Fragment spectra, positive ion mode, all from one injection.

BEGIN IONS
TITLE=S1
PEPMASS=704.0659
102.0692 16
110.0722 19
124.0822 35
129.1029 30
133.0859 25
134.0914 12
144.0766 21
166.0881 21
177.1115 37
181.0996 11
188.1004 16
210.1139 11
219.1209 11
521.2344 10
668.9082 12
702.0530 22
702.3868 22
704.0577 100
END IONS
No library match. No formula scored well. By mass alone: 129.1029 C6H13N2O+. Eluted at 5.7 min.

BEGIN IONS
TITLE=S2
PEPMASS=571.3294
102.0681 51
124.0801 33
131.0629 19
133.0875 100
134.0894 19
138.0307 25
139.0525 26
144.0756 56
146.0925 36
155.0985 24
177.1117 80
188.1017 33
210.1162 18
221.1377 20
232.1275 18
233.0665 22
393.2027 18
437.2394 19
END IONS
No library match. No formula scored well. By mass alone: 144.0756 C5H10N3O2+. Eluted at 5.8 min.

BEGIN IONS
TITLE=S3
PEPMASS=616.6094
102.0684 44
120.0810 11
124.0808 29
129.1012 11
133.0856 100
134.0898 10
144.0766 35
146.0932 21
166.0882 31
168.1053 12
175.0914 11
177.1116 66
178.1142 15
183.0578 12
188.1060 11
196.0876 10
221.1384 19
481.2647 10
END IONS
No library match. No formula scored well. By mass alone: 120.0810 C8H10N+. Eluted at 5.9 min.

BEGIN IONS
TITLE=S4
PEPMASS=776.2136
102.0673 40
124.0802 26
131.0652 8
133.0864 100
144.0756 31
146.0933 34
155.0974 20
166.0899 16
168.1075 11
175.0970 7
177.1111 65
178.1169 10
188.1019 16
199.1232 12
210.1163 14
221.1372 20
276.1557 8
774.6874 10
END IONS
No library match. No formula scored well. By mass alone: 144.0756 C5H10N3O2+. Eluted at 6.2 min.

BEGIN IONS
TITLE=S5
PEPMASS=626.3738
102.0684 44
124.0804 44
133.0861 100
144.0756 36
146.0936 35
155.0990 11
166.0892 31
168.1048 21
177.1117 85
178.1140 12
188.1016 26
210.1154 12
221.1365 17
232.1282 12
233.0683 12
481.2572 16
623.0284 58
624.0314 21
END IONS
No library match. No formula scored well. By mass alone: 144.0756 C5H10N3O2+. Eluted at 6.5 min.

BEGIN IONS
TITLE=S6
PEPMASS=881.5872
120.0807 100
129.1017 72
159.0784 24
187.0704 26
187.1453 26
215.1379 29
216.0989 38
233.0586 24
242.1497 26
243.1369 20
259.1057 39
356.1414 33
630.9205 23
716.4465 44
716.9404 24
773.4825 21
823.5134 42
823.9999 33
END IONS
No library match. No formula scored well. By mass alone: 120.0807 C8H10N+. Commonly read as 120.0807 (phenylalanine immonium), though other structures fit. Eluted at 6.8 min.

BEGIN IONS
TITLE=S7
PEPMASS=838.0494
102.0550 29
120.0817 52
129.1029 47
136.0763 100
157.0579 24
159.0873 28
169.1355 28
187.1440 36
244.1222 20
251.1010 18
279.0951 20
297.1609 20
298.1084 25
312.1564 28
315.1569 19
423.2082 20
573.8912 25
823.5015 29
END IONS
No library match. No formula scored well. By mass alone: 136.0763 C8H10NO+, 129.1029 C6H13N2O+, 120.0817 C8H10N+, 102.0550 C4H8NO2+. Commonly read as 136.0763 (tyrosine immonium), 120.0817 (phenylalanine immonium), though other structures fit. Eluted at 6.8 min.

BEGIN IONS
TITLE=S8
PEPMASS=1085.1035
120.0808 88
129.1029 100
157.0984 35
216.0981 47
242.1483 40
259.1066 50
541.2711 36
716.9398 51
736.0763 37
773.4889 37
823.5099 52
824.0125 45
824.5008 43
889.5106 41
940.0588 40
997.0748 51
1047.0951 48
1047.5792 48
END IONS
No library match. No formula scored well. By mass alone: 129.1029 C6H13N2O+, 120.0808 C8H10N+. Commonly read as 120.0808 (phenylalanine immonium), though other structures fit. Eluted at 6.9 min.

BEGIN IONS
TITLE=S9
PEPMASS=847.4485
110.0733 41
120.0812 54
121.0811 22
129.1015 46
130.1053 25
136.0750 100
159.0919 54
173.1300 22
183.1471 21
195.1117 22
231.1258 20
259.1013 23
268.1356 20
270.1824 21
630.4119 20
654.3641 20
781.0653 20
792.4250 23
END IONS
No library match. No formula scored well. By mass alone: 120.0812 C8H10N+. Commonly read as 120.0812 (phenylalanine immonium), though other structures fit. Eluted at 6.9 min.

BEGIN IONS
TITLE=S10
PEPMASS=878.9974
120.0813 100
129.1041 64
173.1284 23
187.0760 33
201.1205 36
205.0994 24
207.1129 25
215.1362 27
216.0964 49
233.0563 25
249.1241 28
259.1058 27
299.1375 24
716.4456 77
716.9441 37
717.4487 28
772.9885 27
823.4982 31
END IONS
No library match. No formula scored well. Precursor loses C6H10O5 to 716.9441. By mass alone: 120.0813 C8H10N+. Commonly read as 120.0813 (phenylalanine immonium), though other structures fit. Eluted at 7.0 min.

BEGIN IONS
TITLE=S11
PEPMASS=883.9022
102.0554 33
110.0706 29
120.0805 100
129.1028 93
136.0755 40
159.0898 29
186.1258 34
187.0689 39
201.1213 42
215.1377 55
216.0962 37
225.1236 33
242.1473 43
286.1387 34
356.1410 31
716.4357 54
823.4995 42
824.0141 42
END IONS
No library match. No formula scored well. By mass alone: 129.1028 C6H13N2O+, 120.0805 C8H10N+, 102.0554 C4H8NO2+. Commonly read as 120.0805 (phenylalanine immonium), though other structures fit. Eluted at 7.0 min.

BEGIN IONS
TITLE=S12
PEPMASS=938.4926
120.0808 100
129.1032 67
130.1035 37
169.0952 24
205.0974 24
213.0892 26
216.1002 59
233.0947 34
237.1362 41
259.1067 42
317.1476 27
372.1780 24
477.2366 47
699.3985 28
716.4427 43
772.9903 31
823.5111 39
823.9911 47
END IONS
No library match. No formula scored well. By mass alone: 129.1032 C6H13N2O+, 120.0808 C8H10N+. Commonly read as 120.0808 (phenylalanine immonium), though other structures fit. Eluted at 7.0 min.

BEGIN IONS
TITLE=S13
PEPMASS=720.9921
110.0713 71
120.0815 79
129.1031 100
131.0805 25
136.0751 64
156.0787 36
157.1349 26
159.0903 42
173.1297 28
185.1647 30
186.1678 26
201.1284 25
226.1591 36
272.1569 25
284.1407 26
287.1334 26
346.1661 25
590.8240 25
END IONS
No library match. No formula scored well. By mass alone: 131.0805 C5H11N2O2+, 129.1031 C6H13N2O+, 120.0815 C8H10N+. Commonly read as 120.0815 (phenylalanine immonium), though other structures fit. Eluted at 7.1 min.

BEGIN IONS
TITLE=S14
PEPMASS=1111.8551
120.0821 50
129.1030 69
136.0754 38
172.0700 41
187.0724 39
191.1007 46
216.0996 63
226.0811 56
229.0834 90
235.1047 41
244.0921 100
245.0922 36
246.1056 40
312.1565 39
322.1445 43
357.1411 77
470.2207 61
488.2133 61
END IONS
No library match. No formula scored well. By mass alone: 172.0700 C6H10N3O3+, 129.1030 C6H13N2O+. Eluted at 7.2 min.

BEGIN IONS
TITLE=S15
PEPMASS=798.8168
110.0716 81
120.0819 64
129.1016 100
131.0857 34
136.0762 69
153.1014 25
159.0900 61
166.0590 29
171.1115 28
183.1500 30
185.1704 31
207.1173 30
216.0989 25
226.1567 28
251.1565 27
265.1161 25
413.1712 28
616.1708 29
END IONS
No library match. No formula scored well. By mass alone: 136.0762 C8H10NO+, 131.0857 C10H11+. Commonly read as 136.0762 (tyrosine immonium), though other structures fit. Eluted at 7.3 min.

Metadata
Organism or sample type: Homo sapiens
Mass spectrometer: maXis
Sample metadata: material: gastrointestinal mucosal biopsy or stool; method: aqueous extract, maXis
Data set: Human dataset
